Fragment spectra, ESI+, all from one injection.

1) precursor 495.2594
109.100 9 <C8H13+> / 121.099 11 <C9H13+> / 123.113 7 / 139.112 6 <C9H15O+> / 147.118 7 <C11H15+> / 165.126 8 <C11H17O+> / 184.077 9 / 185.102 6 / 191.145 7 / 195.103 6 <C11H15O3+> / 199.133 8 <C11H19O3+> / 241.199 6 / 255.211 20 <C19H27+> / 273.219 28 <C19H29O+> / 274.223 11 / 283.204 9 <C20H27O+> / 286.134 5 / 301.213 24 <C20H29O2+> / 302.219 6 / 319.173 7 <C15H27O7+> / 319.228 100 <C20H31O3+> / 320.229 32 / 327.152 5 / 333.146 5 / 343.219 6 / 344.127 6
Result: Best ion formula, uncertain: C26H39O9+. tR 5.0 min.
Possible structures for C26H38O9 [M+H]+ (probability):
  CC12CCC3C(CCC4C(C)(C(=O)OC5OC(C(=O)O)C(O)C(O)C5O)CCCC34C)(CC1=O)C2 (in silico), p=11%
  not listed, p=89%

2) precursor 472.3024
140.897 4 / 169.100 4 / 177.161 4 / 189.096 4 / 454.292 15 <C26H41NNaO4+ loss of H2O> / 455.295 4 / 472.301 100 <precursor>
Result: [M+Na]+ of C26H43NO5; a weak lead is Glycoursodeoxycholic acid, CC(CCC(=O)NCC(=O)O)C1CCC2C3C(O)CC4CC(O)CCC4(C)C3CCC12C or something close to it. This scan alone may not settle the call. tR 5.3 min.
Possible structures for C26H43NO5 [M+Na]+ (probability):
  Glycoursodeoxycholic acid, CC(CCC(=O)NCC(=O)O)C1CCC2C3C(O)CC4CC(O)CCC4(C)C3CCC12C, p=42%
  not listed, p=58%

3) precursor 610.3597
107.085 5 <C8H11+> / 131.086 4 <C10H11+> / 137.098 4 / 141.021 5 / 147.120 5 / 161.130 11 / 163.145 9 / 172.096 7 <C8H14NO3+> / 175.144 5 / 177.162 5 <C13H21+> / 189.166 5 / 191.145 10 <C13H19O+> / 203.177 6 <C15H23+> / 213.163 8 <C16H21+> / 226.140 4 / 227.180 5 <C17H23+> / 231.175 7 <C16H23O+> / 233.181 4 / 238.139 4 / 240.166 6 / 243.210 5 <C18H27+> / 252.162 5 / 254.178 8 / 259.206 4 <C18H27O+> / 294.202 5 / 323.273 32 <C24H35+> / 324.277 7 / 341.285 45 <C24H37O+> / 342.293 7 / 416.314 100 <C26H42NO3+> / 417.316 27 / 418.330 5 <C26H44NO3+> / 470.242 10 <C23H36NO9+> / 472.272 8 / 488.246 10 <C23H38NO10+> / 489.238 6
Result: [M+H]+ of C32H51NO10; a weak lead is CC(CCC(=O)NCC(=O)O)C1CCC2C3CCC4CC(OC5OC(C(=O)O)C(O)C(O)C5O)CCC4(C)C3CCC12C or something close to it. Class: Steroids and steroid derivatives. tR 5.2 min.
Possible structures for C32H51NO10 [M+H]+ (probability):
  CC(CCC(=O)NCC(=O)O)C1CCC2C3CCC4CC(OC5OC(C(=O)O)C(O)C(O)C5O)CCC4(C)C3CCC12C, p=54%
  not listed, p=46%

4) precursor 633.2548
160.075 4 / 190.085 9 <C11H12NO2+> / 205.096 10 <C11H13N2O2+> / 226.112 5 / 227.116 6 / 255.112 10 <C15H15N2O2+> / 271.109 4 / 271.137 7 / 285.127 5 / 286.128 6 <C13H20NO6+> / 287.138 5 / 297.126 9 / 299.138 100 <C17H19N2O3+> / 300.142 17 / 301.115 7 / 317.113 6 / 326.120 4 / 327.132 17 / 328.135 5 / 347.131 7 / 351.133 5 / 365.136 6 / 366.149 4 / 369.143 5 / 377.139 5 / 394.107 4 / 411.150 6 / 427.145 12 / 428.152 8 / 429.163 13 / 454.247 5 <C29H32N3O2+> / 455.251 5 / 472.267 8 / 515.203 5 / 570.232 5 / 633.258 13 <precursor>
Result: Best ion formula, uncertain: C33H37N4O9+. tR 5.3 min.

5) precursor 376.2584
125.070 5 <C6H9N2O+> / 126.053 6 / 191.119 2 <C11H15N2O+> / 208.145 10 <C11H18N3O+> / 209.128 35 <C11H17N2O2+> / 210.111 3 <C11H16NO3+> / 210.131 4 / 218.129 16 <C12H16N3O+> / 219.112 4 <C12H15N2O2+> / 262.251 10 / 275.175 15 <C16H23N2O2+> / 276.179 2 / 292.201 36 <C16H26N3O2+ loss of C5H8O> / 293.185 22 <C16H25N2O3+ loss of C5H9N> / 294.191 3 / 302.186 50 <C17H24N3O2+ loss of C4H10O> / 303.190 6 / 358.248 4 <C21H32N3O2+ loss of H2O> / 376.258 100 <precursor>
Result: [M+H]+ of C21H33N3O3, probably CC(C)(C)C(=O)Nc1cc(NC(=O)C(C)(C)C)cc(NC(=O)C(C)(C)C)c1. tR 5.5 min.
Possible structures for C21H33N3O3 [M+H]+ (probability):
  CC(C)(C)C(=O)Nc1cc(NC(=O)C(C)(C)C)cc(NC(=O)C(C)(C)C)c1, p=70%
  not listed, p=30%

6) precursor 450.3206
119.085 20 <C9H11+> / 121.099 15 / 131.085 16 <C10H11+> / 133.102 21 <C10H13+> / 135.116 22 <C10H15+> / 145.100 15 <C11H13+> / 147.117 26 <C11H15+> / 149.132 18 <C11H17+> / 157.100 17 <C12H13+> / 159.116 47 <C12H15+> / 161.133 38 <C12H17+> / 163.146 17 <C12H19+> / 171.116 17 <C13H15+> / 175.147 23 <C13H19+> / 177.129 29 / 185.130 16 / 187.144 18 / 189.127 19 <C13H17O+> / 189.165 22 <C14H21+> / 199.146 19 <C15H19+> / 201.162 30 <C15H21+> / 203.138 16 / 211.149 26 <C16H19+> / 213.162 34 <C16H21+> / 215.176 34 / 225.163 22 <C17H21+> / 227.176 23 <C17H23+> / 229.160 24 <C16H21O+> / 229.192 14 <C17H25+> / 241.190 18 / 243.177 15 <C17H23O+> / 321.256 57 <C24H33+> / 339.269 100 <C24H35O+> / 340.273 21 / 357.271 16 / 414.300 18 <C26H40NO3+ loss of 2 H2O>
Result: [M+H]+ of C26H43NO5, probably Glycoursodeoxycholic acid, CC(CCC(=O)NCC(=O)O)C1CCC2C3C(O)CC4CC(O)CCC4(C)C3CCC12C. Class: Steroids and steroid derivatives. This scan alone may not settle the call. tR 4.8 min.
Possible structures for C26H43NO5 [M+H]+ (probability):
  Glycoursodeoxycholic acid, CC(CCC(=O)NCC(=O)O)C1CCC2C3C(O)CC4CC(O)CCC4(C)C3CCC12C, p=78%
  glycodeoxycholic acid, CC(CCC(=O)NCC(=O)O)C1CCC2C3CCC4CC(O)CCC4(C)C3CC(O)C12C, p=3%
  not listed, p=19%

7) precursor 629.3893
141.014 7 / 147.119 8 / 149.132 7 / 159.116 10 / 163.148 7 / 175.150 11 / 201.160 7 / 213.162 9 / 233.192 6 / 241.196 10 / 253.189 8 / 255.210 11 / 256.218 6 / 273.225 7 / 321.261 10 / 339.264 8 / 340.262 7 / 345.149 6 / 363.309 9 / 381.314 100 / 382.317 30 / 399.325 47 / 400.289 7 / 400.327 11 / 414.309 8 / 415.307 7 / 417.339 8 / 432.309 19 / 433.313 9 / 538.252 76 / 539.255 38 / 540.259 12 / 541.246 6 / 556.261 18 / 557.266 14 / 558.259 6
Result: Best ion formula, uncertain: C33H57O11+. Much of the strong signal is not assigned to this ion. tR 5.0 min.

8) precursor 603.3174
192.101 6 <C11H14NO2+> / 287.137 4 / 297.122 7 / 298.124 3 / 299.140 40 / 300.145 4 / 406.219 5 / 447.213 8 <C28H31O5+> / 448.215 5 <C27H30NO5+> / 478.234 27 / 479.238 15 / 480.248 100 / 481.251 20 / 603.314 3 <precursor>
Result: C34H43N4O6+; most likely C34H42N4O6 as [M+H]+. No structure assigned. Class: Tetrapyrroles and derivatives. tR 5.0 min.
Possible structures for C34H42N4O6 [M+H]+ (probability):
  C=CC1=C(C)C(Cc2[nH]c(C=C3N=C(CC4NC(=O)C(C)C4=CC)C(C)=C3CCC(=O)O)c(CCC(=O)OC)c2C)NC1=O, p=16%
  not listed, p=84%

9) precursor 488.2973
155.087 3 / 158.085 3 / 173.135 2 / 212.123 2 <C9H19NNaO3+> / 227.125 2 / 238.124 2 <C16H16NO+> / 313.194 2 / 319.240 2 / 337.251 4 / 338.259 3 / 412.287 4 <C26H38NO3+ loss of H5NaO3> / 413.268 12 / 414.270 2 / 415.281 2 / 470.288 13 <C26H41NNaO5+ loss of H2O> / 471.293 3 / 488.299 100 <precursor>
Result: [M+Na]+ of C26H43NO6; best candidate, uncertain: glycocholic acid, CC(CCC(=O)NCC(=O)O)C1CCC2C3C(O)CC4CC(O)CCC4(C)C3CC(O)C12C. Class: Steroids and steroid derivatives. tR 4.8 min.
Possible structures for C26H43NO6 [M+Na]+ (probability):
  glycocholic acid, CC(CCC(=O)NCC(=O)O)C1CCC2C3C(O)CC4CC(O)CCC4(C)C3CC(O)C12C, p=56%
  CC(CCC(=O)NCC(=O)O)C1CCC2C3CC(O)C4CC(O)CCC4(C)C3CC(O)C12C, p=4%
  not listed, p=40%

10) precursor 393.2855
209.130 9 / 275.176 6 <C16H23N2O2+> / 292.203 11 <C16H26N3O2+> / 293.185 11 <C16H25N2O3+> / 302.185 16 / 376.259 100 <C21H34N3O3+ loss of NH3> / 377.262 23 / 378.265 3
Result: [M+NH4]+ of C21H33N3O3; best candidate, uncertain: CC(C)(C)C(=O)Nc1cc(NC(=O)C(C)(C)C)cc(NC(=O)C(C)(C)C)c1. Class: Benzene and substituted derivatives. tR 5.5 min.
Possible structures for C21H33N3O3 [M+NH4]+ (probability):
  CC(C)(C)C(=O)Nc1cc(NC(=O)C(C)(C)C)cc(NC(=O)C(C)(C)C)c1, p=67%
  N-[3,5-bis(2-methylbutanoylamino)phenyl]-2-methylbutanamide, CCC(C)C(=O)Nc1cc(NC(=O)C(C)CC)cc(NC(=O)C(C)CC)c1, p=5%
  not listed, p=28%

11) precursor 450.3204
107.085 17 <C8H11+> / 109.100 15 <C8H13+> / 119.085 13 <C9H11+> / 121.101 14 <C9H13+> / 133.100 18 <C10H13+> / 135.116 26 <C10H15+> / 145.101 16 <C11H13+> / 147.117 28 <C11H15+> / 149.132 21 <C11H17+> / 158.081 25 <C7H12NO3+> / 159.116 22 <C12H15+> / 161.132 28 <C12H17+> / 173.133 15 <C13H17+> / 175.147 18 <C13H19+> / 177.127 19 <C12H17O+> / 185.132 14 <C14H17+> / 187.147 19 <C14H19+> / 189.164 15 <C14H21+> / 199.147 18 <C15H19+> / 201.163 30 <C15H21+> / 203.142 16 <C14H19O+> / 211.147 32 <C16H19+> / 213.163 19 <C16H21+> / 215.179 52 <C16H23+> / 225.162 23 <C17H21+> / 227.179 17 <C17H23+> / 229.158 36 <C16H21O+> / 229.195 18 <C17H25+> / 231.174 14 <C16H23O+> / 243.174 19 <C17H23O+> / 321.257 67 <C24H33+> / 322.260 15 / 339.267 87 <C24H35O+> / 340.271 23 / 414.299 100 <C26H40NO3+ loss of 2 H2O> / 415.303 26
Result: [M+H]+ of C26H43NO5, probably Glycoursodeoxycholic acid, CC(CCC(=O)NCC(=O)O)C1CCC2C3C(O)CC4CC(O)CCC4(C)C3CCC12C. Class: Steroids and steroid derivatives. tR 5.4 min.
Possible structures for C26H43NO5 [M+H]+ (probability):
  Glycoursodeoxycholic acid, CC(CCC(=O)NCC(=O)O)C1CCC2C3C(O)CC4CC(O)CCC4(C)C3CCC12C, p=82%
  glycodeoxycholic acid, CC(CCC(=O)NCC(=O)O)C1CCC2C3CCC4CC(O)CCC4(C)C3CC(O)C12C, p=3%
  not listed, p=15%

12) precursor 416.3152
93.071 46 <C7H9+> / 95.085 26 <C7H11+> / 107.084 31 <C8H11+> / 109.100 20 <C8H13+> / 119.085 31 <C9H11+> / 121.102 55 <C9H13+> / 123.118 25 <C9H15+> / 131.085 23 <C10H11+> / 133.100 33 <C10H13+> / 135.115 55 <C10H15+> / 145.099 44 / 147.116 50 <C11H15+> / 149.132 59 <C11H17+> / 159.117 41 <C12H15+> / 161.132 69 <C12H17+> / 163.145 17 / 171.115 19 <C13H15+> / 173.132 39 <C13H17+> / 175.149 31 <C13H19+> / 176.150 19 / 177.125 24 <C12H17O+> / 185.131 20 <C14H17+> / 187.144 32 / 189.161 40 / 201.164 35 <C15H21+> / 213.163 76 <C16H21+> / 215.177 63 <C16H23+> / 217.195 28 <C16H25+> / 227.180 33 <C17H23+> / 229.194 61 <C17H25+> / 241.193 44 <C18H25+> / 323.272 100 <C24H35+ loss of C2H7NO3> / 324.278 33 / 341.279 83 <C24H37O+ loss of C2H5NO2> / 342.290 17 / 416.312 21 <precursor>
Result: [M+H-H2O]+ of C26H43NO4; probably Glycolithocholic acid, CC(CCC(=O)NCC(=O)O)C1CCC2C3CCC4CC(O)CCC4(C)C3CCC12C or a near isomer. Class: Steroids and steroid derivatives. tR 5.2 min.
Possible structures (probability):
  Glycolithocholic acid, CC(CCC(=O)NCC(=O)O)C1CCC2C3CCC4CC(O)CCC4(C)C3CCC12C as [M+H-H2O]+, p=31%
  CC(CCC(=O)NCC(=O)O)C1CCC2C3CCC4CC=CCC4(C)C3CCC12C as [M+H]+ (in silico), p=3%
  not listed, p=66%

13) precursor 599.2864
225.098 4 <C9H13N4O3+> / 227.118 4 / 243.110 4 / 255.116 5 <C20H15+> / 267.115 7 / 269.120 3 / 282.114 5 <C17H16NO3+> / 285.123 34 <C16H17N2O3+> / 286.128 6 / 299.138 100 <C17H19N2O3+> / 300.144 24 / 301.152 19 / 303.131 6 / 313.155 34 / 314.155 8 / 315.171 3 / 490.210 6 <C31H28N3O3+> / 582.261 16 <C34H36N3O6+ loss of NH3> / 583.263 7 / 599.280 9 <precursor>
Result: [M+H]+ of C34H38N4O6; a weak lead is C=CC1=C(C)C(=Cc2[nH]c(Cc3[nH]c(C=C4NC(=O)C(C)=C4C=C)c(C)c3CCC(=O)O)c(CCC(=O)OC)c2C)NC1=O or something close to it. Class: Tetrapyrroles and derivatives. tR 5.1 min.
Possible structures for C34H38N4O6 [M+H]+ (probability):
  C=CC1=C(C)C(=Cc2[nH]c(Cc3[nH]c(C=C4NC(=O)C(C)=C4C=C)c(C)c3CCC(=O)O)c(CCC(=O)OC)c2C)NC1=O, p=10%
  C=CC1=C(C)C(=O)NC1=Cc1[nH]c(Cc2[nH]c(C=C3NC(=O)C(C)=C3C=C)c(C)c2CCC(=O)OC)c(CCC(=O)O)c1C, p=4%
  not listed, p=86%

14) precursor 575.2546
96.092 4 / 129.066 4 / 136.062 4 / 238.106 7 / 250.100 46 <C17H13FN+> / 251.100 9 / 264.089 4 / 276.079 6 / 276.120 13 / 277.122 8 / 292.149 46 <C20H19FN+> / 293.150 5 / 294.162 6 / 318.134 4 / 320.148 5 / 362.153 24 / 363.147 5 / 380.163 22 / 398.178 6 / 404.193 6 / 422.211 28 / 423.219 7 / 424.148 9 / 440.222 100 / 441.226 30 / 442.228 4 / 443.222 4 / 466.200 31 / 467.207 13 / 575.253 5 <precursor>
Result: [M+H]+ of C33H35FN2O6, probably para-Hydroxyatorvastatin, CC(C)c1c(C(=O)Nc2ccc(O)cc2)c(-c2ccccc2)c(-c2ccc(F)cc2)n1CCC(O)CC(O)CC(=O)O. Class: Pyrroles. tR 5.7 min.
Possible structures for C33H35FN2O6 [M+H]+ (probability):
  para-Hydroxyatorvastatin, CC(C)c1c(C(=O)Nc2ccc(O)cc2)c(-c2ccccc2)c(-c2ccc(F)cc2)n1CCC(O)CC(O)CC(=O)O, p=72%
  ortho-Hydroxyatorvastatin, CC(C)c1c(C(=O)Nc2ccccc2O)c(-c2ccccc2)c(-c2ccc(F)cc2)n1CCC(O)CC(O)CC(=O)O, p=12%
  not listed, p=16%

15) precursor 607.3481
180.102 20 <C10H14NO2+> / 181.102 3 / 194.120 5 / 271.141 3 / 285.122 4 <C16H17N2O3+> / 301.154 4 / 303.168 3 / 357.180 99 / 358.187 100 / 359.190 19 / 360.197 4 / 429.257 5 / 463.230 7 / 480.251 5 / 482.264 13 / 483.269 15 / 484.278 3 / 554.247 6 / 605.333 12 / 607.348 25 <precursor>
Result: Best ion formula, uncertain: C34H47N4O6+. tR 4.5 min.
Possible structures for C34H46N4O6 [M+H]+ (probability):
  CCC1=C(C)C(Cc2[nH]c(C=C3N=C(CC4NC(=O)C(C)C4CC)C(C)=C3CCC(=O)O)c(CCC(=O)OC)c2C)NC1=O (in silico), p=14%
  CCC1=C(C)C(Cc2[nH]c(C=C3N=C(CC4NC(=O)C(C)C4CC)C(C)=C3CCC(=O)OC)c(CCC(=O)O)c2C)NC1=O (in silico), p=3%
  not listed, p=83%

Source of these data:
Organism: Homo sapiens
Instrument: maXis
Study design: Plasma from patients with Staphylococcus aureus infection was profiled by untargeted LC-MS/MS to find infection biomarkers.
Sample: material: plasma
Data set: S aureus infection biomarkers
Repository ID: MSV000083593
